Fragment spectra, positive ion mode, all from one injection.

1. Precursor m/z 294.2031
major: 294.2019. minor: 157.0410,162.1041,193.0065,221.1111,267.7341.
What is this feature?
Ion formula C15H29NNaO3+; adduct and structure open. Another ion of the same compound would help confirm this. Retention 344 s.

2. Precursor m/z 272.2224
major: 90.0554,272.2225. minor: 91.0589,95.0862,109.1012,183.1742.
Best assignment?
[M+H]+ of C15H29NO3; probably 2-(dodecanoylamino)propanoic acid, CCCCCCCCCCCC(=O)NC(C)C(=O)O or a near isomer. Retention 345 s.
Assigned peaks: m/z 272.2225 precursor; m/z 183.1742 C12H23O+; m/z 90.0554 C3H8NO2+
Chance of each structure for C15H29NO3 [M+H]+: 2-(dodecanoylamino)propanoic acid, CCCCCCCCCCCC(=O)NC(C)C(=O)O: 40%; N-Dodecanoyl-N-methylglycine, CCCCCCCCCCCC(=O)N(C)CC(=O)O: 17%; something else: 43%

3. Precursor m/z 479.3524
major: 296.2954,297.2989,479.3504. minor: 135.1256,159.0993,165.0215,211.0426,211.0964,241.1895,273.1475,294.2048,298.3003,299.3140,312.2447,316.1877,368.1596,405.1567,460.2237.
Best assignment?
[M+H]+ of C24H50N2O5S; probably CCCCCCCCCCCCCCCC(=O)NCCC[N+](C)(C)CC(O)CS(=O)(=O)[O-] or a near isomer. This scan alone may not settle the call. Retention 347 s.
Assigned peaks: m/z 479.3504 precursor; m/z 296.2954 C19H38NO+
Chance of each structure for C24H50N2O5S [M+H]+: CCCCCCCCCCCCCCCC(=O)NCCC[N+](C)(C)CC(O)CS(=O)(=O)[O-]: 72%; something else: 28%

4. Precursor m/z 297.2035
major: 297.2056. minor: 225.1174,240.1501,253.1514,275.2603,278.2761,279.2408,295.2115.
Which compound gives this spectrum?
Ion formula C15H30NaO4+; adduct and structure open. Another ion of the same compound would help confirm this. Retention 349 s.

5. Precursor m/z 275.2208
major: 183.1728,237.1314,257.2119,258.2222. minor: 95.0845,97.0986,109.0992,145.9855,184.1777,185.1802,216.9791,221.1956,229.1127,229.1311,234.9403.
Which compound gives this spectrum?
Probably MG 12:0, C15H30O4, as [M+H]+. This scan alone may not settle the call. Retention 349 s.
Assigned peaks: m/z 257.2119 C15H29O3+; m/z 183.1728 C12H23O+; m/z 95.0845 C7H11+

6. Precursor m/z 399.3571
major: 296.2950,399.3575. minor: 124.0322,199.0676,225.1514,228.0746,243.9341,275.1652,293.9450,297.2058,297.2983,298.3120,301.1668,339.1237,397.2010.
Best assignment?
[M+H]+ of C23H46N2O3; probably pendecamaine, CCCCCCCCCCCCCCCC(=O)NCCC[N+](C)(C)CC(=O)[O-] or a near isomer. Class: Carboxylic acids and derivatives. Retention 350 s.
Assigned peaks: m/z 399.3575 precursor; m/z 296.2950 C19H38NO+
Chance of each structure for C23H46N2O3 [M+H]+: pendecamaine, CCCCCCCCCCCCCCCC(=O)NCCC[N+](C)(C)CC(=O)[O-]: 80%; something else: 20%

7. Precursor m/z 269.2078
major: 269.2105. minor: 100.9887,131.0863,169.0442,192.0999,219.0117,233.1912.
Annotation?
Ion formula probably C14H30NaO3+. Another ion of the same compound would help confirm this. Retention 355 s.

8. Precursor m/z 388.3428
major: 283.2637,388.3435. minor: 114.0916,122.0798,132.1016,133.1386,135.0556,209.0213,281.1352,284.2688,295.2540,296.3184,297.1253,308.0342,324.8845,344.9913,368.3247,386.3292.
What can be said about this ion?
Tentatively 2-[bis(2-hydroxyethyl)amino]ethyl hexadecanoate, CCCCCCCCCCCCCCCC(=O)OCCN(CCO)CCO or a related isomer (C22H45NO4, [M+H]+). Class: Fatty Acyls. Retention 356 s.
Assigned peaks: m/z 388.3435 precursor; m/z 283.2637 C18H35O2+; m/z 132.1016 C6H14NO2+; m/z 114.0916 C6H12NO+
Chance of each structure for C22H45NO4 [M+H]+: 2-[bis(2-hydroxyethyl)amino]ethyl hexadecanoate, CCCCCCCCCCCCCCCC(=O)OCCN(CCO)CCO: 70%; something else: 30%

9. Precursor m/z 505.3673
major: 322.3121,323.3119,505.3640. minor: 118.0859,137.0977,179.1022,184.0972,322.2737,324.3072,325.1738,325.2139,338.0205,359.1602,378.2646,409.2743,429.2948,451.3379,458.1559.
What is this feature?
Ion formula probably C26H53N2O5S+. Retention 356 s.
Assigned peaks: m/z 505.3640 precursor; m/z 325.2139 C14H33N2O4S+; m/z 322.3121 C21H40NO+; m/z 118.0859 C5H12NO2+
Chance of each structure: CCCCCCCCC=CCCCCCCCC(=O)NCCC[N+](C)(C)CC(O)CS(=O)(=O)[O-] as [M+H]+: 24%; CCCCCCCCC=CCCCCCCCC(=O)NCCC[N+](C)(C)CC(O)CS(=O)(=O)O as [M]+: 5%; something else: 71%

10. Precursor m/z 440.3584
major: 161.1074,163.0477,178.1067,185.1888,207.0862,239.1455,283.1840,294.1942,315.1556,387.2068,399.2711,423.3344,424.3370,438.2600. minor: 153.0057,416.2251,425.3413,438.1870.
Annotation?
Ion formula C22H50NO7+; adduct and structure open. This scan alone may not settle the call. Retention 356 s.

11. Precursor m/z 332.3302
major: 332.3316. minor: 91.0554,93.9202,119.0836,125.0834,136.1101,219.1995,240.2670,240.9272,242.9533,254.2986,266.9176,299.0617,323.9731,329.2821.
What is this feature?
Ion formula C23H42N+; adduct and structure open. This scan alone may not settle the call. Retention 360 s.

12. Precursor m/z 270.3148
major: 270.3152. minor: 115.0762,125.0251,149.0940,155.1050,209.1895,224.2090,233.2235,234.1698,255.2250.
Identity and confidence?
Ion formula probably C18H40N+. Retention 363 s.

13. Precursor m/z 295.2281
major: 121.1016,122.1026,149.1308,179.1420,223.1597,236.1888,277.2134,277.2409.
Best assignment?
Ion formula C18H31O3+; adduct and structure open. This scan alone may not settle the call. Retention 364 s.

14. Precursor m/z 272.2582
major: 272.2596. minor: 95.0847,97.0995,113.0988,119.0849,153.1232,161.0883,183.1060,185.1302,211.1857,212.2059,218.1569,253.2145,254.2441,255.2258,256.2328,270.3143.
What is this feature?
Ion formula C16H34NO2+; adduct and structure open. This scan alone may not settle the call. Retention 365 s.

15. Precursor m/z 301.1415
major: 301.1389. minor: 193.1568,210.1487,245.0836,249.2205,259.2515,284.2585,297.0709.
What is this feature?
Ion formula C16H22NaO4+; adduct and structure open. This scan alone may not settle the call. Retention 373 s.

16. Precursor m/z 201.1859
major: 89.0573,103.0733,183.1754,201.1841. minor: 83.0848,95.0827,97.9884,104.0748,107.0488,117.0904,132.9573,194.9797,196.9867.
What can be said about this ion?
Ion formula probably C12H25O2+. Retention 375 s.

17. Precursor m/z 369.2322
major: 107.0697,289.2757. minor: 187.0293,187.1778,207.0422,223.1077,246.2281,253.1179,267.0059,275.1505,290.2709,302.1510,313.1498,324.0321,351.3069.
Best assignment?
Likely formula C17H36O6S ([M+H]+, ion C17H37O6S+). This scan alone may not settle the call. Retention 376 s.
Assigned peaks: m/z 289.2757 C17H37O3+; m/z 107.0697 C4H11O3+
Chance of each structure for C17H36O6S [M+H]+: 2-(2-tridecoxyethoxy)ethyl hydrogen sulfate, CCCCCCCCCCCCCOCCOCCOS(=O)(=O)O: 33%; 2-(2-tridecan-2-yloxyethoxy)ethyl hydrogen sulfate, CCCCCCCCCCCC(C)OCCOCCOS(=O)(=O)O: 9%; something else: 58%

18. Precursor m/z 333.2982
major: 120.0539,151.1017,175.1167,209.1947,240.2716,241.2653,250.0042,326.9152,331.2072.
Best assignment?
Ion formula probably C19H41O4+. This scan alone may not settle the call. Retention 381 s.

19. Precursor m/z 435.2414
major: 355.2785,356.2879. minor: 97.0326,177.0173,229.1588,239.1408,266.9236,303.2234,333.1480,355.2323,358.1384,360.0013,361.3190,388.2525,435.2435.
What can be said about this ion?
Ion formula probably C19H40NaO7S+. This scan alone may not settle the call. Retention 381 s.

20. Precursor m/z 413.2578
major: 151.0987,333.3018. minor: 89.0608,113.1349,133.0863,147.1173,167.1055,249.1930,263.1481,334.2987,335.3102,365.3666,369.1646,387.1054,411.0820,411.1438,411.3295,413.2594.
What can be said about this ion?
Ion formula probably C19H41O7S+. Another ion of the same compound would help confirm this. Retention 381 s.
Assigned peaks: m/z 413.2594 precursor; m/z 333.3018 C19H41O4+; m/z 263.1481 C12H23O6+; m/z 167.1055 C10H15O2+; m/z 147.1173 C11H15+; m/z 133.0863 C6H13O3+; m/z 89.0608 C4H9O2+

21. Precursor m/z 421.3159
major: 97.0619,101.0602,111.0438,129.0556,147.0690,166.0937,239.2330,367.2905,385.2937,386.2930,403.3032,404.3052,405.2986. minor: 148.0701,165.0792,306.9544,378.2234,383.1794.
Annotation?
Tentatively 2,3,4,5,6-pentahydroxyhexyl hexadecanoate, CCCCCCCCCCCCCCCC(=O)OCC(O)C(O)C(O)C(O)CO or a related isomer (C22H44O7, [M+H]+). Retention 383 s.

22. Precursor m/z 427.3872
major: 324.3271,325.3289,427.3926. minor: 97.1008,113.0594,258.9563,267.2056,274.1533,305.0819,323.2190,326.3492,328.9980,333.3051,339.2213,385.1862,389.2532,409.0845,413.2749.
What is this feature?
Tentatively carboxymethyl-dimethyl-[3-(octadecanoylamino)propyl]azanium, CCCCCCCCCCCCCCCCCC(=O)NCCC[N+](C)(C)CC(=O)[O-] or a related isomer (C25H50N2O3, [M+H]+). This scan alone may not settle the call. Retention 384 s.
Assigned peaks: m/z 427.3926 precursor; m/z 324.3271 C21H42NO+
Chance of each structure for C25H50N2O3 [M+H]+: carboxymethyl-dimethyl-[3-(octadecanoylamino)propyl]azanium, CCCCCCCCCCCCCCCCCC(=O)NCCC[N+](C)(C)CC(=O)[O-]: 55%; CC(C)CCCCCCCCCCCCCCC(=O)NCCC[N+](C)(C)CC(=O)[O-]: 4%; something else: 41%

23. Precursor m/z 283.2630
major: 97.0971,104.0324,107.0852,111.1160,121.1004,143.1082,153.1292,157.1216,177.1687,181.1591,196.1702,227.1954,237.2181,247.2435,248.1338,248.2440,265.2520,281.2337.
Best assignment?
Ion formula C18H35O2+; adduct and structure open. Some main peaks are unassigned, so the spectrum may be mixed. Retention 385 s.

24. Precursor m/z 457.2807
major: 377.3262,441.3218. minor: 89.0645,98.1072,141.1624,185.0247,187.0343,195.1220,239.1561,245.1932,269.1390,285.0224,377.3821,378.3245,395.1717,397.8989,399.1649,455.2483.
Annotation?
Ion formula probably C21H45O8S+. This scan alone may not settle the call. Retention 385 s.

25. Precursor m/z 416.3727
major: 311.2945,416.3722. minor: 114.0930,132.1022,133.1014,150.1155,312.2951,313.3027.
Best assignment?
Tentatively CCCCCCCCCCCCCCCCCC(=O)OCCN(CCO)CCO or a related isomer (C24H49NO4, [M+H]+). Class: Fatty Acyls. Retention 387 s.
Assigned peaks: m/z 416.3722 precursor; m/z 311.2945 C20H39O2+; m/z 132.1022 C6H14NO2+
Chance of each structure for C24H49NO4 [M+H]+: CCCCCCCCCCCCCCCCCC(=O)OCCN(CCO)CCO: 62%; something else: 38%

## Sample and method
Organism: Homo sapiens
Instrument: maXis
Study design: Skin swabs from people with psoriasis and healthy volunteers were sampled at several body sites (leg, arm, back, hand) to map skin molecules. The design compares psoriasis with healthy skin and includes swab blanks, buffer blanks and QC mixes.
Preparation in this study: Skin swabs extracted and analysed by untargeted LC-MS/MS on a maXis QTOF instrument.
This injection: clinical group: healthy; material: skin swab
Project: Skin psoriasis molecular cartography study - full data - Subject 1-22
Tags: Skin, Psoriasis
Accession: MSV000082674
